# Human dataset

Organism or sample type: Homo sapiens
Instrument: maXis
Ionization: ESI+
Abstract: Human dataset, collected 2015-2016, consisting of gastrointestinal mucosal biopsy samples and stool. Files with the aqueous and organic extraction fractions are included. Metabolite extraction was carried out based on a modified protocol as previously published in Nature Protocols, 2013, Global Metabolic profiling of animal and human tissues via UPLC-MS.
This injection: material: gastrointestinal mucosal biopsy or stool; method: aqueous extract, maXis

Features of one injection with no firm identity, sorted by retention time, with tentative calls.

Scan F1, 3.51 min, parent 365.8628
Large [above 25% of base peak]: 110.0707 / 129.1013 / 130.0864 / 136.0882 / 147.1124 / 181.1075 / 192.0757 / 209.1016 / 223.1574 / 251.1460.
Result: By mass alone: 130.0864 C6H12NO2+. No confident formula. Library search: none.

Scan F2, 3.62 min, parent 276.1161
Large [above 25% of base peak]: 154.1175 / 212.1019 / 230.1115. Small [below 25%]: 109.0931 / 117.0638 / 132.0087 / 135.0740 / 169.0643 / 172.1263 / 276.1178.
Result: Precursor loses CH2O2 to 230.1115. No confident formula. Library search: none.

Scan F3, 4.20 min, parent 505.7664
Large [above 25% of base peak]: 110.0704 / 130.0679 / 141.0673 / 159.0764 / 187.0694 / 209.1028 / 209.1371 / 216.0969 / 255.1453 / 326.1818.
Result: By mass alone: 110.0704 C5H8N3+. No confident formula. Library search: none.

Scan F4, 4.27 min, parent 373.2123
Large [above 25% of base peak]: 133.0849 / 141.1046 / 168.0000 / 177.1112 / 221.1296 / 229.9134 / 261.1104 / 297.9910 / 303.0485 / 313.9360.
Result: Tentative composition C21H29N2O4+. Some main peaks are unassigned, so the spectrum may be mixed.

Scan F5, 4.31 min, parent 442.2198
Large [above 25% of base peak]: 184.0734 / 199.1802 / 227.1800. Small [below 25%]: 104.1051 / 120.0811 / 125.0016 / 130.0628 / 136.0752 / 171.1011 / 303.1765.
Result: By mass alone: 120.0811 C8H10N+. No confident formula. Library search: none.

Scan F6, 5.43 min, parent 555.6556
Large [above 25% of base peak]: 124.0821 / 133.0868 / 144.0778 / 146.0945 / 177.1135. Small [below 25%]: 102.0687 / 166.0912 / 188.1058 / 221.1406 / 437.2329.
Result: No confident formula. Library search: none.

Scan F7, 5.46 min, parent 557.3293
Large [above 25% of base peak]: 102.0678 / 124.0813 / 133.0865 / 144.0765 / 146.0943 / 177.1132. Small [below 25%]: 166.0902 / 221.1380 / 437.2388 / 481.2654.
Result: By mass alone: 133.0865 C6H13O3+. No confident formula. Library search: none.

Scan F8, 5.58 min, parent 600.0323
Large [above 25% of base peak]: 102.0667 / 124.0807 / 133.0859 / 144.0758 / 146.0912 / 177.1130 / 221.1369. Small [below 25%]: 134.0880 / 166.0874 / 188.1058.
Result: By mass alone: 146.0912 C5H12N3O2+, 144.0758 C5H10N3O2+. No confident formula. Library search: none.
